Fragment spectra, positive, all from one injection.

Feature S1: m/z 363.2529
92.908 57
109.101 113 (C8H13+)
111.005 81
115.137 56
119.028 52
123.117 95 (C9H15+)
128.953 82
149.023 999 (C8H5O3+)
151.137 59
185.095 72 (C13H13O+)
215.193 60
345.281 83
363.254 257 (precursor)
Best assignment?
C22H35O4+; most likely C22H34O4 as [M+H]+. No structure assigned. A better scan would help confirm this. Estimated probability 0.70. tR 1603 s.

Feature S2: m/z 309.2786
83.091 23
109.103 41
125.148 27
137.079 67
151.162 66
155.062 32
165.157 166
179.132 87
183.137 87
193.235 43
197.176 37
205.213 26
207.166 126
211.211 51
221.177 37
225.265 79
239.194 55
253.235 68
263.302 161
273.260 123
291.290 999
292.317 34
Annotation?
Ion formula probably C20H37O2+. Much of the strong signal is not assigned to this ion. tR 1580 s.

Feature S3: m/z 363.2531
95.085 24
109.101 39
128.954 27
137.131 25
149.023 999 (C8H5O3+)
170.165 29
195.121 21
291.684 21
305.740 21
Annotation?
C22H35O4+; most likely C22H34O4 as [M+H]+. No structure assigned. Class: Benzene and substituted derivatives. A better scan would help confirm this. Estimated probability 0.91. tR 1662 s.

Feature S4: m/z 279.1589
93.890 73
97.101 77 (C7H13+)
109.101 197 (C8H13+)
111.079 105 (C7H11O+)
111.115 97
125.912 74
149.023 999 (C8H5O3+)
153.128 95 (C10H17O+)
161.946 78
195.175 85 (C13H23O+)
213.230 73
261.258 248
Annotation?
C16H23O4+; most likely C16H22O4 as [M+H]+. No structure assigned. Class: Benzene and substituted derivatives. Estimated probability 0.89. tR 1539 s.
Possible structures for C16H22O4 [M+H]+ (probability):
17% Dibutyl phthalate, CCCCOC(=O)c1ccccc1C(=O)OCCCC
3% Diisobutyl phthalate, CC(C)COC(=O)c1ccccc1C(=O)OCC(C)C
3% Octyl hydrogen phthalate, CCCCCCCCOC(=O)c1ccccc1C(=O)O
77% other

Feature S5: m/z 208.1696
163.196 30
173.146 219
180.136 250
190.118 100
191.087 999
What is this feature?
Ion formula C13H22NO+; adduct and structure open. A better scan would help confirm this. Much of the strong signal is not assigned to this ion. tR 1629 s.

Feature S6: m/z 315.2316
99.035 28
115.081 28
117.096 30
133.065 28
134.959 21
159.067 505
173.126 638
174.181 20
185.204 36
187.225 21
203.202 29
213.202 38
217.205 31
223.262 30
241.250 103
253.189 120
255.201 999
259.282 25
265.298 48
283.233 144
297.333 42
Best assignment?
Ion formula C21H31O2+; adduct and structure open. A better scan would help confirm this. Much of the strong signal is not assigned to this ion. tR 1584 s.

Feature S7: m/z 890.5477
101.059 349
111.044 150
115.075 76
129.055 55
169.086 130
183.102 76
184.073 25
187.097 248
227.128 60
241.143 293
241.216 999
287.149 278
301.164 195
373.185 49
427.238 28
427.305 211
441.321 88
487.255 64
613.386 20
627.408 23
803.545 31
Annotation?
Low-mass fragments fit 129.055 C6H9O3+, 115.075 C6H11O2+, 111.044 C6H7O2+, 101.059 C5H9O2+. No formula scored well. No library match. tR 1523 s.

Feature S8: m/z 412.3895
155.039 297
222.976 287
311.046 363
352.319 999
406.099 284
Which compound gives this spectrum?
Ion formula probably C24H50N3O2+. tR 1465 s.

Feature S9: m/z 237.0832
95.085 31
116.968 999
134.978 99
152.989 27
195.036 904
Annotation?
Reads as calcium adduct ion (CaC8H21O3S+). Estimated probability 0.93. tR 1606 s.

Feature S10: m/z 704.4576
95.085 20
101.059 199 (C5H9O2+)
111.044 71 (C6H7O2+)
115.075 190 (C6H11O2+)
129.055 35
169.086 44 (C9H13O3+)
183.102 64 (C10H15O3+)
183.174 28
184.073 222 (C9H12O4+•)
187.096 76 (C9H15O4+)
241.144 79 (C13H21O4+)
241.216 999 (C15H29O2+)
301.164 250 (C15H25O6+)
427.305 145 (C24H43O6+)
441.321 58 (C25H45O6+)
Identity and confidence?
C36H66NO12+; most likely C36H62O12 as [M+NH4]+. No structure assigned. Estimated probability 0.83. tR 1487 s.

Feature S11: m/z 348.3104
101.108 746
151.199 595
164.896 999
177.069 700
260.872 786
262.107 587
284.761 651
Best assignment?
Ion formula probably C19H42NO4+. A better scan would help confirm this. tR 1519 s.

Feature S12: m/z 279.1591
149.023 999 (C8H5O3+)
155.062 143
163.146 153
248.144 132
What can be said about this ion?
Tentatively Dibutyl phthalate, CCCCOC(=O)c1ccccc1C(=O)OCCCC or a related isomer (C16H22O4, [M+H]+). Class: Benzene and substituted derivatives. Estimated probability 0.52. tR 1463 s.
Possible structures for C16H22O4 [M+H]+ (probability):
36% Dibutyl phthalate, CCCCOC(=O)c1ccccc1C(=O)OCCCC
7% Diisobutyl phthalate, CC(C)COC(=O)c1ccccc1C(=O)OCC(C)C
5% Octyl hydrogen phthalate, CCCCCCCCOC(=O)c1ccccc1C(=O)O
52% other

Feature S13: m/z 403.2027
283.263 74
291.078 385 (C15H16O4P+)
347.140 999 (C19H24O4P+)
403.203 981 (precursor)
Identity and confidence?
Ion formula probably C23H32O4P+. Estimated probability 0.67. tR 1656 s.
Possible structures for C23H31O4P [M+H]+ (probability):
28% Cc1cc2c(c(C(C)(C)C)c1)OP(=O)(O)Oc1c(cc(C)cc1C(C)(C)C)C2
72% other

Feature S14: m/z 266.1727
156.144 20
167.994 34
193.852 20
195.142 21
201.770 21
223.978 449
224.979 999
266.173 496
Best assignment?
Ion formula C13H25NNaO3+; adduct and structure open. This ion alone may not settle the call. Much of the strong signal is not assigned to this ion. tR 1641 s.

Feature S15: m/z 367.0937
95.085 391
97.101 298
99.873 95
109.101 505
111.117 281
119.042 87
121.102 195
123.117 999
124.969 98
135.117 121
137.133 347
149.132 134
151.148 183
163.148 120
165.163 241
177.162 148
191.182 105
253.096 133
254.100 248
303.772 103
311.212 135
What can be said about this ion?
Low-mass fragments fit 165.163 C12H21+, 163.148 C12H19+, 151.148 C11H19+, 149.132 C11H17+, 137.133 C10H17+, 135.117 C10H15+, 123.117 C9H15+, 121.102 C9H13+, 111.117 C8H15+, 109.101 C8H13+, 97.101 C7H13+, 95.085 C7H11+. No formula scored well. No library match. tR 1561 s.

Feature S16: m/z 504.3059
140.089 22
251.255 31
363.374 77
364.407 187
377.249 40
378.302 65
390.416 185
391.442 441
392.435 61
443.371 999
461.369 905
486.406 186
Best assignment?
Ion formula C23H48NNaO7P+; adduct and structure open. A better scan would help confirm this. Much of the strong signal is not assigned to this ion. tR 1504 s.

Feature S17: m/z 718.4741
101.059 23
111.044 56 (C6H7O2+)
115.075 466 (C6H11O2+)
129.055 57 (C6H9O3+)
183.102 118 (C10H15O3+)
184.073 221 (C9H12O4+•)
187.096 66 (C9H15O4+)
201.112 80 (C10H17O4+)
241.145 57
241.216 999 (C15H29O2+)
255.159 76 (C14H23O4+)
255.232 24
315.180 202 (C16H27O6+)
441.321 189 (C25H45O6+)
Which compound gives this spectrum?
Ion formula probably C37H68NO12+. A better scan would help confirm this. Estimated probability 0.68. tR 1550 s.

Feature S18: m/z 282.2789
95.085 31 (C7H11+)
97.101 45 (C7H13+)
100.076 18 (C5H10NO+)
109.101 23 (C8H13+)
111.117 37 (C8H15+)
114.091 38 (C6H12NO+)
121.101 24 (C9H13+)
128.107 25 (C7H14NO+)
135.117 31 (C10H15+)
139.112 19 (C9H15O+)
142.123 19 (C8H16NO+)
149.132 34 (C11H17+)
156.138 20 (C9H18NO+)
163.148 28
170.154 20 (C10H20NO+)
191.180 17
198.185 18 (C12H24NO+)
212.200 21 (C13H26NO+)
226.216 18 (C14H28NO+)
247.242 104 (C18H31+)
265.252 115 (C18H33O+)
282.279 999 (precursor)
Best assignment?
A weak lead: FA 18:1 amide, C18H35NO, [M+H]+. Estimated probability 0.53. tR 1614 s.

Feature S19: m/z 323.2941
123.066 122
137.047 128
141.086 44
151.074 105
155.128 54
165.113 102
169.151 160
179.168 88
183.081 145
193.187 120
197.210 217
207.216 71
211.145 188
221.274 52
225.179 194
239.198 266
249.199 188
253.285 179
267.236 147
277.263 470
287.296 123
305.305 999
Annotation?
Ion formula C21H39O2+; adduct and structure open. A better scan would help confirm this. Much of the strong signal is not assigned to this ion. tR 1683 s.

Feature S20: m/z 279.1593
109.056 87
111.080 194 (C7H11O+)
113.011 96
125.096 101 (C8H13O+)
133.050 103 (C5H9O4+)
149.023 999 (C8H5O3+)
149.132 129 (C11H17+)
151.148 115 (C11H19+)
155.047 112
181.025 107
207.231 110
224.979 101
254.772 104
261.256 310
What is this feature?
C16H23O4+; most likely C16H22O4 as [M+H]+. No structure assigned. Class: Benzene and substituted derivatives. Estimated probability 0.84. tR 1600 s.
Possible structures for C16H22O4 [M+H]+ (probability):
29% Dibutyl phthalate, CCCCOC(=O)c1ccccc1C(=O)OCCCC
4% Diisobutyl phthalate, CC(C)COC(=O)c1ccccc1C(=O)OCC(C)C
67% other

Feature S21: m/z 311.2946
95.085 50 (C7H11+)
97.101 37 (C7H13+)
109.101 53 (C8H13+)
111.117 37 (C8H15+)
121.101 26 (C9H13+)
123.117 52 (C9H15+)
125.096 20 (C8H13O+)
128.953 82
135.044 69
135.116 19 (C10H15+)
137.132 38 (C10H17+)
143.106 18 (C8H15O2+)
149.132 33 (C11H17+)
151.150 16
161.096 75
167.143 28 (C11H19O+)
188.954 12
252.205 13
253.891 156
275.267 12
293.284 45 (C20H37O+)
311.294 999 (precursor)
Which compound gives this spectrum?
C20H39O2+; most likely C20H38O2 as [M+H]+. No structure assigned. Estimated probability 0.75. tR 1687 s.

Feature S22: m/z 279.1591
90.921 75
149.024 999 (C8H5O3+)
199.822 89
233.183 102
274.784 92
Identity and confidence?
C16H23O4+; most likely C16H22O4 as [M+H]+. No structure assigned. Class: Benzene and substituted derivatives. Estimated probability 0.80. tR 1665 s.
Possible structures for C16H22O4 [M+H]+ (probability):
30% Diisobutyl phthalate, CC(C)COC(=O)c1ccccc1C(=O)OCC(C)C
6% Octyl hydrogen phthalate, CCCCCCCCOC(=O)c1ccccc1C(=O)O
6% Dibutyl phthalate, CCCCOC(=O)c1ccccc1C(=O)OCCCC
3% 2-Methyl butyl propyl phthalate, CCCOC(=O)c1ccccc1C(=O)OCC(C)CC
55% other

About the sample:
Species: Homo sapiens
Acquired on: LTQ Orbitrap Velos
This injection: time: 36 h; treatment: mock infection (no virus); method: lipidomics LC-MS/MS, positive mode, HSS T3, LTQ Orbitrap Velos; material: primary lung fibroblasts
Study: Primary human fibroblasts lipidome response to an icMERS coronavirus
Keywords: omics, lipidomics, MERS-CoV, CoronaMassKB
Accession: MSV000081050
